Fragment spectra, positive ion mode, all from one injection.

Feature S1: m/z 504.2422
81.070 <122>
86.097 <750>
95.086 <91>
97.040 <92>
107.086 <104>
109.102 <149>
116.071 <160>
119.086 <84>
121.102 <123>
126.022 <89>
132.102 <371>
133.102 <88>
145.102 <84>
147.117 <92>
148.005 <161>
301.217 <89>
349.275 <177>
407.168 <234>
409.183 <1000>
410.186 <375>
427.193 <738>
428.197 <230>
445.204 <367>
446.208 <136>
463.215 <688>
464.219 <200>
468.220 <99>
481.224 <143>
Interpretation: Low-mass fragments fit 147.117 C11H15+, 145.102 C11H13+, 133.102 C10H13+, 132.102 C6H14NO2+, 121.102 C9H13+, 119.086 C9H11+, 116.071 C5H10NO2+, 109.102 C8H13+, 107.086 C8H11+, 97.040 C4H5N2O+, 95.086 C7H11+, 86.097 C5H12N+, 81.070 C6H9+. No formula scored well. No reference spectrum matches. RT 254 s.

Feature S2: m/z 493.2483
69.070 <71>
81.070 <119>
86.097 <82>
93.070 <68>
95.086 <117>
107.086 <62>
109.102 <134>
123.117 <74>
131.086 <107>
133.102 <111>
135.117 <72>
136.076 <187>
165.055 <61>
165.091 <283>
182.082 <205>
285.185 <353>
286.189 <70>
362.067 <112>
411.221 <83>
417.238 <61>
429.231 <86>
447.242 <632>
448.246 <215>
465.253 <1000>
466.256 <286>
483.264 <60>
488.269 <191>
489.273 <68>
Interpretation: Neutral losses: CO to 465.253, CH2O2 to 447.242. Low-mass fragments fit 136.076 C8H10NO+, 135.117 C10H15+, 133.102 C10H13+, 131.086 C10H11+, 123.117 C9H15+, 109.102 C8H13+, 107.086 C8H11+, 95.086 C7H11+, 93.070 C7H9+, 86.097 C5H12N+, 81.070 C6H9+, 69.070 C5H9+. Formula candidates: C24H37N4O5S+ 0.09. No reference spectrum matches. RT 256 s.

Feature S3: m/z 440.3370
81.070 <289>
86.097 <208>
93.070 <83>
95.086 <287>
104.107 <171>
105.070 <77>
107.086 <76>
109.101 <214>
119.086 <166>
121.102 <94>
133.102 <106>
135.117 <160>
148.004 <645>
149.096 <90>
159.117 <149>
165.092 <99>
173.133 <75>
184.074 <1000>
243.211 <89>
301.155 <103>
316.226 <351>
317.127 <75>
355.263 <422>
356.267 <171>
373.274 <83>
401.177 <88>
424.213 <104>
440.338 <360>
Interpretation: Low-mass fragments fit 173.133 C13H17+, 165.092 C10H13O2+, 159.117 C12H15+, 149.096 C10H13O+, 135.117 C10H15+, 133.102 C10H13+, 121.102 C9H13+, 119.086 C9H11+, 109.101 C8H13+, 107.086 C8H11+, 105.070 C8H9+, 104.107 C5H14NO+, 95.086 C7H11+, 93.070 C7H9+, 86.097 C5H12N+, 81.070 C6H9+. No formula scored well. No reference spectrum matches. RT 256 s.

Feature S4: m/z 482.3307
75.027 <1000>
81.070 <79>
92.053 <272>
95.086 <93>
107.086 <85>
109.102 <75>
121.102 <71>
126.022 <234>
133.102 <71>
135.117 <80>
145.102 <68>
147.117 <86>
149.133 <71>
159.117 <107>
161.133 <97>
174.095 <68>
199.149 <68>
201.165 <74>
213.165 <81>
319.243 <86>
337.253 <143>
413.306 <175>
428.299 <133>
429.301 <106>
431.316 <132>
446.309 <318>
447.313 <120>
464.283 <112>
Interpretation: Tentatively CSCCNC(=O)CCC(C)C1CCC2C3C(O)C(O)C4CC(O)CCC4(C)C3CCC12C (C27H47NO4S, [M+H]+). Likely class: Steroids and steroid derivatives. Confidence 0.53. RT 257 s.
Assigned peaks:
  75.027 C3H7S+
  81.070 C6H9+
  92.053 C3H10NS+
  95.086 C7H11+
  107.086 C8H11+
  109.102 C8H13+
  121.102 C9H13+
  126.022 C2H8NO3S+
  133.102 C10H13+
  135.117 C10H15+
  145.102 C11H13+
  147.117 C11H15+
  149.133 C11H17+
  159.117 C12H15+
  161.133 C12H17+
  174.095 C8H16NOS+
  199.149 C15H19+
  201.165 C15H21+
  213.165 C16H21+
  319.243 C24H31+ loss of C3H17NO4S
  337.253 C24H33O+ loss of C3H15NO3S
  413.306 C27H41O3+ loss of H7NOS
  428.299 C27H42NOS+ loss of 3 H2O
  431.316 C27H43O4+ loss of H5NS
  446.309 C27H44NO2S+ loss of 2 H2O
Candidates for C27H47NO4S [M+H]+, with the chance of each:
  CSCCNC(=O)CCC(C)C1CCC2C3C(O)C(O)C4CC(O)CCC4(C)C3CCC12C 53%
  CSCCNC(=O)CCC(C)C1CCC2C3C(O)CC4CC(O)CCC4(C)C3CC(O)C12C 17%
  other 30%

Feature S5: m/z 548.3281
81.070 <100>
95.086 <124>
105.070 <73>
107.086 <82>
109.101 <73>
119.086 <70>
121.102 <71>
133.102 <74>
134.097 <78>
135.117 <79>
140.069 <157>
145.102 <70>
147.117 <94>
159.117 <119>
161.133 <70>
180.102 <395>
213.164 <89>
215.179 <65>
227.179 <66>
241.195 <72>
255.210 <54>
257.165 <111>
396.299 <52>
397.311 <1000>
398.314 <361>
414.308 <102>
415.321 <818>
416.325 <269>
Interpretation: Ion formula C27H50NO8S+; adduct and structure open. RT 259 s.

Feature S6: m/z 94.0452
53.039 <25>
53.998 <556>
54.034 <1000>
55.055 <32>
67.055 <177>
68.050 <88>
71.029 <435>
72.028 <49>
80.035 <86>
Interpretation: No formula scored well. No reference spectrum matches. RT 259 s.

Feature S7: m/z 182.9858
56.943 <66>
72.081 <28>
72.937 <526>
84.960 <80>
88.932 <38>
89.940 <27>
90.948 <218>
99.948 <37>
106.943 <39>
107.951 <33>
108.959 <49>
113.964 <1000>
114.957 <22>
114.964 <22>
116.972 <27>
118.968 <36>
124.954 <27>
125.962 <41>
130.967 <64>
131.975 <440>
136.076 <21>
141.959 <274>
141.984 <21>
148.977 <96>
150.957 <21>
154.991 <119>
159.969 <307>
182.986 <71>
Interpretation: Reads as inorganic or metal-containing ion. Confidence 0.80. RT 260 s.

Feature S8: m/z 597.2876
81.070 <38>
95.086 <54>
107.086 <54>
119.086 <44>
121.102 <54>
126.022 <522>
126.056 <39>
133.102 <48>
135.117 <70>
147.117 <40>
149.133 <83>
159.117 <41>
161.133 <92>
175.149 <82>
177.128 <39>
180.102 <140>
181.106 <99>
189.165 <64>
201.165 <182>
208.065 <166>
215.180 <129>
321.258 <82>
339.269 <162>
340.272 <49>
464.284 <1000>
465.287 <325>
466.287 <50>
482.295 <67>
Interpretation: Ion formula C26H49N2O9S2+; adduct and structure open. RT 262 s.

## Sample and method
Species: Mus musculus
Acquired on: Q-Exactive
Material: feces
Genotype: Apoe knockout
Title: ApoEKO IHC mousegut
